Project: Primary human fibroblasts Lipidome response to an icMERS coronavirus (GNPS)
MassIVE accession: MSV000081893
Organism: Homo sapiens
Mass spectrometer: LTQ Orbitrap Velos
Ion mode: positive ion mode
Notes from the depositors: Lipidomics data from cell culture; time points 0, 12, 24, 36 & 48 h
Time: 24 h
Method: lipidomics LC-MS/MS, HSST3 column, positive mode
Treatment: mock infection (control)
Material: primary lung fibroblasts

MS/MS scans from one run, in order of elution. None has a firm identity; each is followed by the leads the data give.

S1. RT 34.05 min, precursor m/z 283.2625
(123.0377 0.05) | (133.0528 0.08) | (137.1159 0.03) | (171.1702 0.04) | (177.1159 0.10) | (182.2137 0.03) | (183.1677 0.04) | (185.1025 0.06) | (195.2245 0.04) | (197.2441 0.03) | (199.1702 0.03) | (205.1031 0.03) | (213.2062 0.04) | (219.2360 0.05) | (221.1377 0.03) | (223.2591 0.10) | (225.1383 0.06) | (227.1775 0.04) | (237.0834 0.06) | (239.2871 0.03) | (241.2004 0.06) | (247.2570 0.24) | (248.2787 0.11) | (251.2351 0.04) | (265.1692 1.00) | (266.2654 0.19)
Tentative composition C18H35O2+. A better scan would help confirm this. Some main peaks are unassigned, so the spectrum may be mixed.

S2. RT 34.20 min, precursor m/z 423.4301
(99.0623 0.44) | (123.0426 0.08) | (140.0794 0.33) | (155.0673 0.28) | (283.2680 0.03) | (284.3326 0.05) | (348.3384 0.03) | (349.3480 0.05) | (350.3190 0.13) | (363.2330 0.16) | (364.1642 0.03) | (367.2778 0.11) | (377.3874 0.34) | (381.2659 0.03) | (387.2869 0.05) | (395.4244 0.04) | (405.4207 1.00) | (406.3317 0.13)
Tentative composition C27H55N2O+. Some main peaks are unassigned, so the spectrum may be mixed.

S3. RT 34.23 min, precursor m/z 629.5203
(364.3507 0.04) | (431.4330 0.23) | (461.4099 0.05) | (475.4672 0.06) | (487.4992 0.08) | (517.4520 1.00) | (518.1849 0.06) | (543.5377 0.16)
Reads as inorganic or metal-containing ion. A better scan would help confirm this. (p = 0.78)

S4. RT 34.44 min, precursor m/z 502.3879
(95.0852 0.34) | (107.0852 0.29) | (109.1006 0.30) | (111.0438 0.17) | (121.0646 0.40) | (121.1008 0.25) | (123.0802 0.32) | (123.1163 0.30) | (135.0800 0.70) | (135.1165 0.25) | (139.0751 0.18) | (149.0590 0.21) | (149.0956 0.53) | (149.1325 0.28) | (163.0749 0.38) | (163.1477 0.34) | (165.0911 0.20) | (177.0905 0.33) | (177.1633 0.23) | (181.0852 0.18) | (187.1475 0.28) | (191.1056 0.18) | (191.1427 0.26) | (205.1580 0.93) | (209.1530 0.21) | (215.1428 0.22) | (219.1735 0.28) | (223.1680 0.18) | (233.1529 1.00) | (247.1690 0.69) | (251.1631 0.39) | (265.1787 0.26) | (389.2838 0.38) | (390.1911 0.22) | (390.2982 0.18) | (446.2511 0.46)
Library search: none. Candidate ion formulas, none certain: C31H52NO4+, score 0.86. If C31H52NO4+: peaks explained: 390.2982 C24H40NO3+, 389.2838 C28H37O+, 265.1787 C16H25O3+, 251.1631 C15H23O3+, 247.1690 C16H23O2+, 233.1529 C15H21O2+, 223.1680 C14H23O2+, 219.1735 C15H23O+, 215.1428 C15H19O+, 209.1530 C13H21O2+, 205.1580 C14H21O+, 191.1427 C13H19O+, 191.1056 C12H15O2+, 187.1475 C14H19+, 181.0852 C10H13O3+, 177.1633 C13H21+, 177.0905 C11H13O2+, 165.0911 C10H13O2+, 163.1477 C12H19+, 163.0749 C10H11O2+, 149.1325 C11H17+, 149.0956 C10H13O+, 149.0590 C9H9O2+, 139.0751 C8H11O2+, 135.1165 C10H15+, 135.0800 C9H11O+, 123.1163 C9H15+, 123.0802 C8H11O+, 121.1008 C9H13+, 121.0646 C8H9O+, 111.0438 C6H7O2+, 109.1006 C8H13+, 107.0852 C8H11+, 95.0852 C7H11+.

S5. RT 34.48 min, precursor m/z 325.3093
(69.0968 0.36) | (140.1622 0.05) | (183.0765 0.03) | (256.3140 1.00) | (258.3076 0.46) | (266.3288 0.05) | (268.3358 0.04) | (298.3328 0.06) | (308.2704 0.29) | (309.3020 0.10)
Tentative composition C21H41O2+. A better scan would help confirm this.

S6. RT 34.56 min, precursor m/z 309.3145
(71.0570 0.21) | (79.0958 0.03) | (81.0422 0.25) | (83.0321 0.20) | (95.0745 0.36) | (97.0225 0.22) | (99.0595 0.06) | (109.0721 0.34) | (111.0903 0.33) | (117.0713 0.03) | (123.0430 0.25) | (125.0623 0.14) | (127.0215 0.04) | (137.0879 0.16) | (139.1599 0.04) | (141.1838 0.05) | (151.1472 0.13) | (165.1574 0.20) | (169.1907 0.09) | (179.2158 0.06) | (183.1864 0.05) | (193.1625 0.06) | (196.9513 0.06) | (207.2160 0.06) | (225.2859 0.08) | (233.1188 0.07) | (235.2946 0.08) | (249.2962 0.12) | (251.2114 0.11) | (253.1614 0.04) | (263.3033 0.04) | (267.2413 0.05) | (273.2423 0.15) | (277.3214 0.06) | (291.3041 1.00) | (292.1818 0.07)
Tentative composition C21H41O+. Some main peaks are unassigned, so the spectrum may be mixed.

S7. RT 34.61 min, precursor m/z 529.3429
(361.1553 0.16) (C20H26O4P+) | (417.2177 1.00) (C24H34O4P+) | (473.2805 0.47) (C28H42O4P+ (C4H8 lost)) | (529.3413 0.06) (C32H50O4P+ precursor)
Tentative composition C32H50O4P+. (p = 0.52)

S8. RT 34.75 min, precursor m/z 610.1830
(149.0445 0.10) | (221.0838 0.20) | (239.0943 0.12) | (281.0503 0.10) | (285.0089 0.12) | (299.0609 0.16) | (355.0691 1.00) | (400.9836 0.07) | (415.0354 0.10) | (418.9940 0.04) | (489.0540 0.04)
Reads as siloxane background ion. (p = 0.95)

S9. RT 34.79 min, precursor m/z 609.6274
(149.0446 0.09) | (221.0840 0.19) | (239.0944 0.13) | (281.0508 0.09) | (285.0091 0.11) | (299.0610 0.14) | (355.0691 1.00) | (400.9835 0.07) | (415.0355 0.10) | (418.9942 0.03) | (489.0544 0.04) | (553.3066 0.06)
Reads as siloxane background ion. (p = 0.95)

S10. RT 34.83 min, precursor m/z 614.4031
(91.0540 1.00) (C7H7+) | (105.0332 0.13) (C7H5O+) | (111.0438 0.17) (C6H7O2+) | (129.0542 0.27) (C6H9O3+) | (133.0853 0.07) | (140.1429 0.08) | (149.0445 0.03) | (223.0807 0.03) | (227.2001 0.05) (C14H27O2+) | (239.2363 0.06) (C16H31O+) | (357.0664 0.12) | (358.0663 0.05) | (359.0631 0.06) | (385.2938 0.10) (C22H41O5+) | (475.3967 0.11) | (502.4109 0.05)
Ion C36H56NO7+, likely [M+NH4]+ of C36H52O7; structure open. (p = 0.84).
Structure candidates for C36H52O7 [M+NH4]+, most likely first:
- CCCCCCCCCCCCCCCC(=O)OCC(O)C1OC(c2ccccc2)OC2COC(c3ccccc3)OC21: 0.18
- CC(C)CCCCCCCCCCCCC(=O)OCC(O)C1OC(c2ccccc2)OC2COC(c3ccccc3)OC21: 0.10
- other: 0.72

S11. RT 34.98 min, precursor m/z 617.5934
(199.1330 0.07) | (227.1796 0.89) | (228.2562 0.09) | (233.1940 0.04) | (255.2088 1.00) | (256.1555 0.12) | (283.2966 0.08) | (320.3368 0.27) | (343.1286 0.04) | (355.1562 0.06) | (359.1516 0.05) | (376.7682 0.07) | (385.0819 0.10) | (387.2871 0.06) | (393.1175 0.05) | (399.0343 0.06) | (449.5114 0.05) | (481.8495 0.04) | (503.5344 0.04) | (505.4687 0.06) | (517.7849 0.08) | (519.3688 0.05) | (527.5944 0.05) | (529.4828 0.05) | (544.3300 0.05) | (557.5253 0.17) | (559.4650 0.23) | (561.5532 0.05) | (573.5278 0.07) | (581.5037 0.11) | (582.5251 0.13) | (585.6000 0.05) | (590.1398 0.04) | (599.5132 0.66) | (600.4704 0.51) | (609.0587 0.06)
The ion is C38H78N2NaO2+. This ion alone may not settle the call.

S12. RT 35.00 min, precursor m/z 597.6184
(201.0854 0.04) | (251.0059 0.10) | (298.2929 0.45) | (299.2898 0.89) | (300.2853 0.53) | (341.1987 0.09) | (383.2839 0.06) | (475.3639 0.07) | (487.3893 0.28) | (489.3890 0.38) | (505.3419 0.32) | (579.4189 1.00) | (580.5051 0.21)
Tentative composition C38H79N2O2+. The selected precursor is its M+2 isotope peak.

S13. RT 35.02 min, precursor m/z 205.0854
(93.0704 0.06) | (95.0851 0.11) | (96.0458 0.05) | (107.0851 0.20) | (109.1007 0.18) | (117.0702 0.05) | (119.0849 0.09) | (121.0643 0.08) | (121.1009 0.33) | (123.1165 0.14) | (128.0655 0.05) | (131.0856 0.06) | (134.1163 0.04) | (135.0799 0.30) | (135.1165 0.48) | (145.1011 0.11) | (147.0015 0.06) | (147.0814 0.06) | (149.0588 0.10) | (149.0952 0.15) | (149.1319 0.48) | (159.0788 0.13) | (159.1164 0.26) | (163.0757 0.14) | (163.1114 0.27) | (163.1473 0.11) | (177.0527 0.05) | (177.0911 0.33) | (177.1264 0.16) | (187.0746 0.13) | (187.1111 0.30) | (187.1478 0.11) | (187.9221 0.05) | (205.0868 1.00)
The ion is C12H13O3+.

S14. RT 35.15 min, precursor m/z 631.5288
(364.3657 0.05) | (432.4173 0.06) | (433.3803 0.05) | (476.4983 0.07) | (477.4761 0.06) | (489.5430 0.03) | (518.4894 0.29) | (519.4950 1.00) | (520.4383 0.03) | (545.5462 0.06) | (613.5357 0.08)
Reads as inorganic or metal-containing ion. A better scan would help confirm this. (p = 0.78)

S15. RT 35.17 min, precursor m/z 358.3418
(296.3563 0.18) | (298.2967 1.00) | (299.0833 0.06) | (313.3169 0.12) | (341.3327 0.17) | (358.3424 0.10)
Tentative composition C20H44N3O2+. A better scan would help confirm this. (p = 0.77)

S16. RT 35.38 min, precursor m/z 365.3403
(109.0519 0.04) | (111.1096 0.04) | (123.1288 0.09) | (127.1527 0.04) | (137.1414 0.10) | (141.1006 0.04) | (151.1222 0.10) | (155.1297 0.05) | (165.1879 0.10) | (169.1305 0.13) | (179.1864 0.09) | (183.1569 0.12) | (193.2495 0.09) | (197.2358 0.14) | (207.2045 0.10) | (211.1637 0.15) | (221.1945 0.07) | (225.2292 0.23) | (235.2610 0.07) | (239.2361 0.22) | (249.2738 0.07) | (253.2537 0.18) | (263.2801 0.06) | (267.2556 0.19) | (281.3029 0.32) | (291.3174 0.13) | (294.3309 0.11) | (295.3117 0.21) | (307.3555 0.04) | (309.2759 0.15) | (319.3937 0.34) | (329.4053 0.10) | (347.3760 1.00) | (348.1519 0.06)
The ion is C24H45O2+. A better scan would help confirm this. Some main peaks are unassigned, so the spectrum may be mixed.
